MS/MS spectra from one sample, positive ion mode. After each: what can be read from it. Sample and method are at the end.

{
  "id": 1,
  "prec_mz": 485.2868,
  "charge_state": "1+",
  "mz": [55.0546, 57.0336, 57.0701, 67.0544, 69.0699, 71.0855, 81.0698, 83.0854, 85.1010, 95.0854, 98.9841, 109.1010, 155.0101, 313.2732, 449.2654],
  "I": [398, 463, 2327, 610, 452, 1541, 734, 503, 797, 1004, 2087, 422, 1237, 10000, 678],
  "ion": ["", "C3H5O+", "C4H9+", "C5H7+", "C5H9+", "C5H11+", "C6H9+", "C6H11+", "C6H13+", "C7H11+", "H4O4P+", "C8H13+", "C3H8O5P+", "C19H37O3+", "C22H42O7P+"]
}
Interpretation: Tentatively the lipid LPG 16:0 (C22H45O9P, [M+H]+). RT 340 s.

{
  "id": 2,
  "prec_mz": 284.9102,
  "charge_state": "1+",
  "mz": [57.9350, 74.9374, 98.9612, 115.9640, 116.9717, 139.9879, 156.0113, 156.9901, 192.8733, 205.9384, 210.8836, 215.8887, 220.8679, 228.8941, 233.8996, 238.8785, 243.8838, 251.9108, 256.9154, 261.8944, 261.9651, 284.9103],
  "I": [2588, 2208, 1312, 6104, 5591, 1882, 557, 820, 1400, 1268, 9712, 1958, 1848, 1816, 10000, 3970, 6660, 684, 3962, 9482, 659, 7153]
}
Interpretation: Likely inorganic or metal-containing ion. RT 341 s.

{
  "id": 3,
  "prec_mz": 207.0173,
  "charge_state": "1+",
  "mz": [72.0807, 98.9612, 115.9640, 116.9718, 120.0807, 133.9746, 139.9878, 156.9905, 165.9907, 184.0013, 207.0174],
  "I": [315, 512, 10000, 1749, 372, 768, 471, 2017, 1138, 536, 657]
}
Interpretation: Likely inorganic or metal-containing ion. RT 341 s.

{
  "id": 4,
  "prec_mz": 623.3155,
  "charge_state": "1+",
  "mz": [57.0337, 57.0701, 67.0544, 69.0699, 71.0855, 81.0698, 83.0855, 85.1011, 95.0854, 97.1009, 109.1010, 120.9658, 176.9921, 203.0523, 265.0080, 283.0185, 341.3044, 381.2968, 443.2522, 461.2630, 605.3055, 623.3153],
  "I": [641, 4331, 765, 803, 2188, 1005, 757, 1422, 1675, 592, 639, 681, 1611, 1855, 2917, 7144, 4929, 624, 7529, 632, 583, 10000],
  "ion": ["C3H5O+", "C4H9+", "C5H7+", "C5H9+", "C5H11+", "C6H9+", "C6H11+", "C6H13+", "C7H11+", "C7H13+", "C8H13+", "", "C3H7NaO5P+", "C6H12NaO6+", "C6H11NaO8P+", "C6H13NaO9P+", "C21H41O3+", "C21H42NaO4+", "C21H41NaO6P+", "C21H43NaO7P+", "C27H51NaO11P+", "C27H53NaO12P+ precursor"]
}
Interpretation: Probably LPI 18:0, C27H53O12P, as [M+Na]+. RT 337 s.

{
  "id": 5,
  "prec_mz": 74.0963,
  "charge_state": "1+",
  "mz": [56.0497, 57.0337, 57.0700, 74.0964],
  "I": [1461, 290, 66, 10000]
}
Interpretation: Tentative composition C4H12N+. RT 335 s.

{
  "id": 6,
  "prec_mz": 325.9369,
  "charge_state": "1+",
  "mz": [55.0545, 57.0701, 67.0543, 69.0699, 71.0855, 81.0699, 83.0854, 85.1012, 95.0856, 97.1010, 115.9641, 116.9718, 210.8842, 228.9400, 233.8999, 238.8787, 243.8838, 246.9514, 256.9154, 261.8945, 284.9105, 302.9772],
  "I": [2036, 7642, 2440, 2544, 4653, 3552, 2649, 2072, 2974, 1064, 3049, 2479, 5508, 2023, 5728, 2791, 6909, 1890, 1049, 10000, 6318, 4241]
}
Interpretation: Likely inorganic or metal-containing ion. RT 345 s.

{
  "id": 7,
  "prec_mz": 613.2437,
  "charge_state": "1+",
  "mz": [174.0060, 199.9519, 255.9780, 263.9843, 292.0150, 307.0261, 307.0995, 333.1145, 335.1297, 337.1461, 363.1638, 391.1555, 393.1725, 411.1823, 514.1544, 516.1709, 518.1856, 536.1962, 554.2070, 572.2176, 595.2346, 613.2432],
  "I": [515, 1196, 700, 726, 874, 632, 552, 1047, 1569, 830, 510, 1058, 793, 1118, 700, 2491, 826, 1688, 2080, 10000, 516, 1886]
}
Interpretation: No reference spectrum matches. Ranked ion formulas (unconfirmed): C27H42N4O8PS+, score 0.13. RT 345 s.

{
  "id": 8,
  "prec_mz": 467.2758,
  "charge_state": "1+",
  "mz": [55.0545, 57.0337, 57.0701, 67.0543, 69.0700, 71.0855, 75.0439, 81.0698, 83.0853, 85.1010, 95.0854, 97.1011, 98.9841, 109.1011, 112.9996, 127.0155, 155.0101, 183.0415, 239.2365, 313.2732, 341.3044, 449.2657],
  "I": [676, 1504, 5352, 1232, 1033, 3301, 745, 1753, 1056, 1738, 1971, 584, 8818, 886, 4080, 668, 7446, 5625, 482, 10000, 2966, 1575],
  "ion": ["C4H7+", "C3H5O+", "C4H9+", "C5H7+", "C5H9+", "C5H11+", "C3H7O2+", "C6H9+", "C6H11+", "C6H13+", "C7H11+", "C7H13+", "H4O4P+", "C8H13+", "CH6O4P+", "C2H8O4P+", "C3H8O5P+", "C5H12O5P+", "C16H31O+", "C19H37O3+", "C21H41O3+", "C22H42O7P+"]
}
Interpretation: Tentative composition C22H44O8P+. RT 340 s.

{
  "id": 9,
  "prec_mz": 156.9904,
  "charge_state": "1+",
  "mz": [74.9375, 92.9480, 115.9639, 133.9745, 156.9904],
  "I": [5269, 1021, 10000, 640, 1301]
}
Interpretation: Likely inorganic or metal-containing ion. RT 342 s.

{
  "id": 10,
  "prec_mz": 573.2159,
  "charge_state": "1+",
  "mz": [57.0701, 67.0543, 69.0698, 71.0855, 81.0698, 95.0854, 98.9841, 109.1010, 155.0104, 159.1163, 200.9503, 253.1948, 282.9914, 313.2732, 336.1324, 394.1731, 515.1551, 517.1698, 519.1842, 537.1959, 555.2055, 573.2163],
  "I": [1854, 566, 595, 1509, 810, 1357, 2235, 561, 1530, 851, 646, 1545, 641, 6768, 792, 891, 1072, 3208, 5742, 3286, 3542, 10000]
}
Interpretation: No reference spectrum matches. No formula scored well. Losses from the precursor: H2O to 555.2055, 2 H2O to 537.1959, 3 H2O to 519.1842. Fragments with one fitting formula: 159.1163 C12H15+, 109.1010 C8H13+, 95.0854 C7H11+, 81.0698 C6H9+, 71.0855 C5H11+, 69.0698 C5H9+, 67.0543 C5H7+, 57.0701 C4H9+. RT 340 s.

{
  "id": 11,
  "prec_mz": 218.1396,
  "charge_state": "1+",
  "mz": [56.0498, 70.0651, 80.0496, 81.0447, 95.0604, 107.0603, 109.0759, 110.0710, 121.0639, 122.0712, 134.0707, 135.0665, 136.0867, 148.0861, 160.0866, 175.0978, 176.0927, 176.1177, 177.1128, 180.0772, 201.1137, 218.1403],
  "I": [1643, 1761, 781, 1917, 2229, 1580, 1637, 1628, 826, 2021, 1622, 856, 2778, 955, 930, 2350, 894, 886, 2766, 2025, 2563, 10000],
  "ion": ["C3H6N+", "C4H8N+", "C5H6N+", "C4H5N2+", "C5H7N2+", "C6H7N2+", "C6H9N2+", "C5H8N3+", "C6H7N3+•", "C6H8N3+", "C7H8N3+", "C6H7N4+", "C7H10N3+", "C8H10N3+", "C9H10N3+", "C9H11N4+", "C8H10N5+", "C10H14N3+", "", "", "C11H13N4+", "C11H16N5+ precursor"]
}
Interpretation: Composition C11H16N5+; not identified further. A better scan would help confirm this. RT 329 s.

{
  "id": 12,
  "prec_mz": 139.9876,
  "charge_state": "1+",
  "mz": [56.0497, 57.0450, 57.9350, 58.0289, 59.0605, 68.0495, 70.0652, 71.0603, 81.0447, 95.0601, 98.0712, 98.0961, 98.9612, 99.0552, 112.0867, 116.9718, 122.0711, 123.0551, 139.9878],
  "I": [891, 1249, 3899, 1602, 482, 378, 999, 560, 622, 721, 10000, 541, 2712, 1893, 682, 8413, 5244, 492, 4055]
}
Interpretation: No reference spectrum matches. No formula scored well. RT 335 s.

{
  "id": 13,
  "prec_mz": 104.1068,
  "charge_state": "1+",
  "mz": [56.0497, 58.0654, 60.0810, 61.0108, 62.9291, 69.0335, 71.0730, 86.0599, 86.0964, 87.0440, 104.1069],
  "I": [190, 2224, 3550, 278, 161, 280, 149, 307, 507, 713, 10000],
  "ion": ["C3H6N+", "C3H8N+", "C3H10N+", "", "", "", "", "", "C5H12N+", "", "C5H14NO+ precursor"]
}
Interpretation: [M]+ of C5H14NO; a weak lead is Choline, C[N+](C)(C)CCO or something close to it. RT 342 s.
Ranked candidates for C5H14NO [M]+: 47% Choline, C[N+](C)(C)CCO; 53% other

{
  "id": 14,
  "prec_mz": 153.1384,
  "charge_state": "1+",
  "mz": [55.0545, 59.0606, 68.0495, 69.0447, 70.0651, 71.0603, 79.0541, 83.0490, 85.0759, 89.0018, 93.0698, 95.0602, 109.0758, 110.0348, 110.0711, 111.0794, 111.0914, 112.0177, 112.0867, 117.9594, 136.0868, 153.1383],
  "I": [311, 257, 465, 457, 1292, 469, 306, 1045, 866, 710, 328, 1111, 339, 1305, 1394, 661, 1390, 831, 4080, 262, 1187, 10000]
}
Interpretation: Tentative composition C9H17N2+. RT 331 s.

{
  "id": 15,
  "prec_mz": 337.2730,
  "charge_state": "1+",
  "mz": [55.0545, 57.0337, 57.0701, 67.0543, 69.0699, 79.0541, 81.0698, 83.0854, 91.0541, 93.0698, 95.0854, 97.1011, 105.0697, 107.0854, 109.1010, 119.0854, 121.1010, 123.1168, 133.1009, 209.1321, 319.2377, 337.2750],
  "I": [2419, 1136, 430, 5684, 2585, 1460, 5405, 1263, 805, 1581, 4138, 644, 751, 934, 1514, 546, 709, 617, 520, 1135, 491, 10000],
  "ion": ["C4H7+", "C3H5O+", "C4H9+", "C5H7+", "C5H9+", "C6H7+", "C6H9+", "C6H11+", "C7H7+", "C7H9+", "C7H11+", "C7H13+", "C8H9+", "C8H11+", "C8H13+", "C9H11+", "C9H13+", "C9H15+", "C10H13+", "", "", "C21H37O3+ precursor"]
}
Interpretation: Probably MG 18:2, C21H38O4, as [M+H-H2O]+. RT 339 s.

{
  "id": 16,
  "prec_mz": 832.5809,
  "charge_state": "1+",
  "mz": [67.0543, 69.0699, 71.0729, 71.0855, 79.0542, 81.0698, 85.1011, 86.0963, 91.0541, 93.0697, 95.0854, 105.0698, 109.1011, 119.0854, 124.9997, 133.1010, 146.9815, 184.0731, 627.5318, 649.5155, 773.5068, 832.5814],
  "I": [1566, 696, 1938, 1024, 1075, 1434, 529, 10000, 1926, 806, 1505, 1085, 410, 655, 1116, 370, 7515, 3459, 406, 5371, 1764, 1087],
  "ion": ["C5H7+", "C5H9+", "", "C5H11+", "C6H7+", "C6H9+", "C6H13+", "C5H12N+", "C7H7+", "C7H9+", "C7H11+", "C8H9+", "C8H13+", "C9H11+", "", "", "C2H5NaO4P+", "", "", "", "C43H75NaO8P+", "C46H84NNaO8P+ precursor"]
}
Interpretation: C46H84NNaO8P+; most likely C46H84NO8P as [M+Na]+. No structure assigned. RT 334 s.

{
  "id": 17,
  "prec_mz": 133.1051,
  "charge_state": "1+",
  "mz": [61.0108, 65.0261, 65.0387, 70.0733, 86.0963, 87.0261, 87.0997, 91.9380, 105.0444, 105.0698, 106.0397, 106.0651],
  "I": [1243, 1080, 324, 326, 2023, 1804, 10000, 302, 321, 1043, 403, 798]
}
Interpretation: Composition C6H14NO2+; not identified further. The selected precursor is its M+1 isotope peak. RT 329 s.

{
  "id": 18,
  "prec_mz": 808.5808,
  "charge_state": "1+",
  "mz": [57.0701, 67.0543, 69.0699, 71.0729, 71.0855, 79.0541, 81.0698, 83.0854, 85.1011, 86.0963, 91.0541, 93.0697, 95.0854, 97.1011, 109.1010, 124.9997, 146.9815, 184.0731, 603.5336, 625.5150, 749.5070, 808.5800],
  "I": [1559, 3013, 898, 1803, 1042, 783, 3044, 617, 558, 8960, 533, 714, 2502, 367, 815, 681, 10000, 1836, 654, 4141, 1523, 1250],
  "ion": ["C4H9+", "C5H7+", "C5H9+", "", "C5H11+", "C6H7+", "C6H9+", "C6H11+", "C6H13+", "C5H12N+", "C7H7+", "C7H9+", "C7H11+", "", "C8H13+", "", "C2H5NaO4P+", "", "", "", "C41H75NaO8P+", "C44H84NNaO8P+ precursor"]
}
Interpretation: C44H84NNaO8P+; most likely C44H84NO8P as [M+Na]+. No structure assigned. RT 337 s.

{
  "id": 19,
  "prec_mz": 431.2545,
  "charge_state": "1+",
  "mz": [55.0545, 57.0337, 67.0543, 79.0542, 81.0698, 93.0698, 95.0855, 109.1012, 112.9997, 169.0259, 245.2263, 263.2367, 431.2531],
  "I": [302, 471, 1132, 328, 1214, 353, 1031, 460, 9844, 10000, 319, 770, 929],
  "ion": ["", "C3H5O+", "C5H7+", "", "C6H9+", "", "C7H11+", "C8H13+", "", "", "", "C18H31O+", "C20H41NaO6P+ precursor"]
}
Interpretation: Tentative composition C20H41NaO6P+. A better scan would help confirm this. RT 343 s.
Ranked candidates for C20H41O6P [M+Na]+: 11% CCCCCCCCCCCCCCCC1OCC(COP(=O)(O)OC)O1 (in silico); 89% other

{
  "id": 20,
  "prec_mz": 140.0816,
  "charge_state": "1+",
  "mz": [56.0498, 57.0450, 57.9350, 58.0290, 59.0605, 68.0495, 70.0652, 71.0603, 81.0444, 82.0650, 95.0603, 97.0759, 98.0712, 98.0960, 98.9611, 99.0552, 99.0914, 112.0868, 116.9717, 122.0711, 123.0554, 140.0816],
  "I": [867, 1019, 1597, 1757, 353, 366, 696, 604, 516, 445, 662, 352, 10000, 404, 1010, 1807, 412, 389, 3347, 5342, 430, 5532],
  "ion": ["C3H6N+", "C2H5N2+", "", "C2H4NO+", "", "", "C4H8N+", "C3H7N2+", "C4H5N2+", "C5H8N+", "C5H7N2+", "", "C4H8N3+", "", "", "C4H7N2O+", "", "", "", "C6H8N3+", "C6H7N2O+", "C6H10N3O+ precursor"]
}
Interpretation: C6H10N3O+; most likely C6H9N3O as [M+H]+. No structure assigned. RT 332 s.

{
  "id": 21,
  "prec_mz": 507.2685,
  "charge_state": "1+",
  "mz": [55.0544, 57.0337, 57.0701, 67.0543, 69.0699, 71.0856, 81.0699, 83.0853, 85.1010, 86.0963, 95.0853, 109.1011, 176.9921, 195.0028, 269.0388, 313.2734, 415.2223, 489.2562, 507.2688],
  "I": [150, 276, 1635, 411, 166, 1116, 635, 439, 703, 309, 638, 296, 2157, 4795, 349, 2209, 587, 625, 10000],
  "ion": ["", "C3H5O+", "C4H9+", "C5H7+", "", "C5H11+", "C6H9+", "C6H11+", "C6H13+", "", "C7H11+", "C8H13+", "C3H7NaO5P+", "C3H9NaO6P+", "", "C19H37O3+", "", "C22H43NaO8P+", "C22H45NaO9P+ precursor"]
}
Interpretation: Probably LPG 16:0, C22H45O9P, as [M+Na]+. RT 335 s.

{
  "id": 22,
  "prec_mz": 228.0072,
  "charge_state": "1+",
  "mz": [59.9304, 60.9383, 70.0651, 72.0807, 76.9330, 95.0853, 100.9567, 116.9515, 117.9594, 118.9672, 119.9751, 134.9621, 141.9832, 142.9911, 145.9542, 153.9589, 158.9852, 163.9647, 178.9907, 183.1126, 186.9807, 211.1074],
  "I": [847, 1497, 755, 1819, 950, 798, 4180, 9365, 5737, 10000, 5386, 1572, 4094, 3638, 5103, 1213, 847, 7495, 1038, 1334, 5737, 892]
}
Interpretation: Likely inorganic or metal-containing ion. RT 346 s.

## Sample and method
Species: Mus musculus
Acquired on: Q Exactive
Study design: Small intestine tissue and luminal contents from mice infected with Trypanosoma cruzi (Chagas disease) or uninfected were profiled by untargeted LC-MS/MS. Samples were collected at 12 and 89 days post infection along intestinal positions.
Health: healthy
Distance from anus: 35 cm
Method: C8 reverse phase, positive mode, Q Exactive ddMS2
Time: 12 days post infection
Treatment: uninfected control
Material: small intestine tissue
Setting: jejunum
Data set: Mice GIMap Small-Intestine Positive
